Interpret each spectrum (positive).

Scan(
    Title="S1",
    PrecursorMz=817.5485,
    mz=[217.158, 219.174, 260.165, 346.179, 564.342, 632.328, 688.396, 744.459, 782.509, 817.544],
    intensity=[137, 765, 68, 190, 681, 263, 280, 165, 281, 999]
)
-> Likely formula C48H69N3O7 ([M+NH4]+, ion C48H73N4O7+). Class: Benzene and substituted derivatives. Retention time: 5.2 min.
Ranked candidates for C48H69N3O7 [M+NH4]+: CC(C)(C)c1cc(Cn2c(=O)n(Cc3cc(C(C)(C)C)c(O)c(C(C)(C)C)c3)c(=O)n(C(O)c3cc(C(C)(C)C)c(O)c(C(C)(C)C)c3)c2=O)cc(C(C)(C)C)c1O (in silico): 0.12; CC(C)(C)c1cc(Cn2c(=O)n(Cc3cc(C(C)(C)C)c(O)c(C(C)(C)C)c3)c(=O)n(Cc3cc(C(C)(C)C)c(O)c(C(C)(C)CO)c3)c2=O)cc(C(C)(C)C)c1O (in silico): 0.04; other: 0.84
Peaks: m/z 217.158 C13H19N3+•; m/z 219.174 C15H23O+; m/z 260.165 C16H22NO2+; m/z 564.342 C33H46N3O5+; m/z 688.396 C40H54N3O7+ (C8H19N lost); m/z 744.459 C44H62N3O7+ (C4H11N lost); m/z 782.509 C48H68N3O6+ (H2O + NH3 lost); m/z 817.544 C48H73N4O7+ (precursor)

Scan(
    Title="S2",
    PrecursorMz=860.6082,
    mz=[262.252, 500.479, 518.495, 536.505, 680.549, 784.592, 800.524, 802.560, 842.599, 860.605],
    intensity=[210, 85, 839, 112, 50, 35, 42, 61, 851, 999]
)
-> Tentatively the lipid Hex2Cer 34:2;O2 (C46H85NO13, [M+H]+). Retention time: 5.3 min.
Peaks: m/z 262.252 C18H32N+; m/z 518.495 C34H64NO2+; m/z 536.505 C34H66NO3+; m/z 680.549 C40H74NO7+ (C6H12O6 lost); m/z 842.599 C46H84NO12+ (H2O lost); m/z 860.605 C46H86NO13+ (precursor)

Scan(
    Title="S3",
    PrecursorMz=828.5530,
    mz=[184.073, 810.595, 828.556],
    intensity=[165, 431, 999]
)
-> Ion formula probably C48H79NO8P+. Retention time: 5.4 min.

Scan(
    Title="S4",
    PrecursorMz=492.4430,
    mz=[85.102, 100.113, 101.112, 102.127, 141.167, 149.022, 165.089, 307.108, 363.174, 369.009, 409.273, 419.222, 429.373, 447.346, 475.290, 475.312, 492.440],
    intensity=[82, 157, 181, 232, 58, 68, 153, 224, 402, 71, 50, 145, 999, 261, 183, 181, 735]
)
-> Ion formula probably C31H58NO3+. This scan alone may not settle the call. Retention time: 5.4 min.

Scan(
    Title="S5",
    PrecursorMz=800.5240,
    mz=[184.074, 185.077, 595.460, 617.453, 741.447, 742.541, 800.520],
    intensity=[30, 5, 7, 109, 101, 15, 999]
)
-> Tentatively the lipid PC 36:6 (C44H76NO8P, [M+Na]+). Retention time: 5.4 min.
Peaks: m/z 741.447 C41H67NaO8P+ (C3H9N lost); m/z 800.520 C44H76NNaO8P+ (precursor)

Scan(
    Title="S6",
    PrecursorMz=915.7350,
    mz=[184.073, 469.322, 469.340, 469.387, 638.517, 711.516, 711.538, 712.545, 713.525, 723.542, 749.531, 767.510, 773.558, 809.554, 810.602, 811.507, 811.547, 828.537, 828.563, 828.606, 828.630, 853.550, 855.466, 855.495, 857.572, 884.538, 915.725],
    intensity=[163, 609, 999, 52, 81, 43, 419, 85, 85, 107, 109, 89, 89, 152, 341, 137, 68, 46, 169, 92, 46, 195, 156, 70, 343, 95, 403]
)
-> Ion formula probably C58H100NaO6+. This scan alone may not settle the call. Retention time: 5.5 min.

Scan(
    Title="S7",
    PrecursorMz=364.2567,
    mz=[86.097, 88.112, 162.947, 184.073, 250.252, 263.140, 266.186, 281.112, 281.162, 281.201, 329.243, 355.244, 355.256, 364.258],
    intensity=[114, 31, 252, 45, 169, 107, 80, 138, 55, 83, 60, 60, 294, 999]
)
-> Low-mass fragments fit 88.112 C5H14N+, 86.097 C5H12N+. Retention time: 5.5 min.

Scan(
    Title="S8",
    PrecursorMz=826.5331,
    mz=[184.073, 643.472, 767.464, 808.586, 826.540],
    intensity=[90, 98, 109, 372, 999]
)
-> Composition C46H78NNaO8P+; not identified further. Retention time: 5.5 min.

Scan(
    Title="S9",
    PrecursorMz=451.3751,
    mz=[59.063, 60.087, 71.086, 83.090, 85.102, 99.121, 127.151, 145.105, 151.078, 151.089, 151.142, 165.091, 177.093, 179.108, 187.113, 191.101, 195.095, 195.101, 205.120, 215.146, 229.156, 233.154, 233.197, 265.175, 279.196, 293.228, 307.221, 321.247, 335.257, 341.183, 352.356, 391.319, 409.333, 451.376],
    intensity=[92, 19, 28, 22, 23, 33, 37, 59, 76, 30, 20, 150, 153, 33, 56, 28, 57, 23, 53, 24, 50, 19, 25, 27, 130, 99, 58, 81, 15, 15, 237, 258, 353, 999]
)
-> Ion formula probably C28H51O4+. This scan alone may not settle the call. Retention time: 5.5 min.

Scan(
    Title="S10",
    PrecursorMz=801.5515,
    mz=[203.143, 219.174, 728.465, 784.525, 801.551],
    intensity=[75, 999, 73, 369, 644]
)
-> [M+NH4]+ of C48H69N3O6; best candidate, uncertain: Irganox 3114, CC(C)(C)c1cc(Cn2c(=O)n(Cc3cc(C(C)(C)C)c(O)c(C(C)(C)C)c3)c(=O)n(Cc3cc(C(C)(C)C)c(O)c(C(C)(C)C)c3)c2=O)cc(C(C)(C)C)c1O. Class: Benzene and substituted derivatives. Retention time: 5.5 min.
Ranked candidates for C48H69N3O6 [M+NH4]+: Irganox 3114, CC(C)(C)c1cc(Cn2c(=O)n(Cc3cc(C(C)(C)C)c(O)c(C(C)(C)C)c3)c(=O)n(Cc3cc(C(C)(C)C)c(O)c(C(C)(C)C)c3)c2=O)cc(C(C)(C)C)c1O: 0.66; other: 0.34
Peaks: m/z 203.143 C14H19O+; m/z 219.174 C15H23O+; m/z 728.465 C44H62N3O6+ (C4H11N lost); m/z 784.525 C48H70N3O6+ (NH3 lost); m/z 801.551 C48H73N4O6+ (precursor)

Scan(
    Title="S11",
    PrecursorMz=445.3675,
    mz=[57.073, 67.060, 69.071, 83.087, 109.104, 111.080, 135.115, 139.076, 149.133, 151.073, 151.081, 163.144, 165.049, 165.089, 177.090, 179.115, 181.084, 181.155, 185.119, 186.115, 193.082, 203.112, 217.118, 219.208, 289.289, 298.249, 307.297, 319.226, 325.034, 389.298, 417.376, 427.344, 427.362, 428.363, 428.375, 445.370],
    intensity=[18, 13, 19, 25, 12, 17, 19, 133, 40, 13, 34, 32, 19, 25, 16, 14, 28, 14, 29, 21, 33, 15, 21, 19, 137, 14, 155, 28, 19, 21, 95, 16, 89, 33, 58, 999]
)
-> Ion formula probably C29H49O3+. This scan alone may not settle the call. Retention time: 5.5 min.

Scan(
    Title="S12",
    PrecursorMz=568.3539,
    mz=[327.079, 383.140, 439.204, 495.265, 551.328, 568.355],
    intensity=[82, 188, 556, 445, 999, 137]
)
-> Likely formula C34H47O4P ([M+NH4]+, ion C34H51NO4P+). Retention time: 5.6 min.
Ranked candidates for C34H47O4P [M+NH4]+: bis(2,4-ditert-butylphenyl) phenyl phosphate, CC(C)(C)c1ccc(OP(=O)(Oc2ccccc2)Oc2ccc(C(C)(C)C)cc2C(C)(C)C)c(C(C)(C)C)c1: 0.22; CC(C)(C)c1ccc(OP(=O)(Oc2ccc(C(C)(C)C)cc2)Oc2ccc(C(C)(C)C)cc2C(C)(C)C)cc1 (in silico): 0.12; other: 0.66
Peaks: m/z 327.079 C18H16O4P+; m/z 383.140 C22H24O4P+ (C12H27N lost); m/z 439.204 C26H32O4P+ (C8H19N lost); m/z 495.265 C30H40O4P+ (C4H11N lost); m/z 551.328 C34H48O4P+ (NH3 lost); m/z 568.355 C34H51NO4P+ (precursor)

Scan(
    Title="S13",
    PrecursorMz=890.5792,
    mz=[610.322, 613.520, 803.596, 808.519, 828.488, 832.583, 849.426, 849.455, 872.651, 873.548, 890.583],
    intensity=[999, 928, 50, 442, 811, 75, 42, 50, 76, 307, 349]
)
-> Composition C46H85NO13P+; not identified further. Retention time: 5.6 min.

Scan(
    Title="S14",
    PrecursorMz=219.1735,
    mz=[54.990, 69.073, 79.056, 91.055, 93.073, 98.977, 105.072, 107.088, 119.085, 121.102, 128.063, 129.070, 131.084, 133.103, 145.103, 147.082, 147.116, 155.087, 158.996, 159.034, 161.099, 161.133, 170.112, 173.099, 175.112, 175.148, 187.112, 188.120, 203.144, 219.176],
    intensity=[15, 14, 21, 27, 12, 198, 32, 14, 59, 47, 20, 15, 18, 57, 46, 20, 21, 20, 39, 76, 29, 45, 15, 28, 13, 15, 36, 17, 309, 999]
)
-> Low-mass fragments fit 161.133 C12H17+, 147.116 C11H15+, 121.102 C9H13+, 119.085 C9H11+. Retention time: 5.6 min.

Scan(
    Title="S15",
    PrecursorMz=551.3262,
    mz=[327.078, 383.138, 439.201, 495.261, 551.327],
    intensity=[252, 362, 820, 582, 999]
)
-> Ion formula probably C34H48O4P+. Another ion of the same compound would help confirm this. Retention time: 5.6 min.

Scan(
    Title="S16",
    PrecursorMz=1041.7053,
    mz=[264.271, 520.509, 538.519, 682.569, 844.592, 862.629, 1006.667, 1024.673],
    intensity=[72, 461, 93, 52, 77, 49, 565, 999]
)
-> Composition C52H101N2O18+; not identified further. Another ion of the same compound would help confirm this. Retention time: 5.6 min.

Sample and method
Run type: pooled QC
Method: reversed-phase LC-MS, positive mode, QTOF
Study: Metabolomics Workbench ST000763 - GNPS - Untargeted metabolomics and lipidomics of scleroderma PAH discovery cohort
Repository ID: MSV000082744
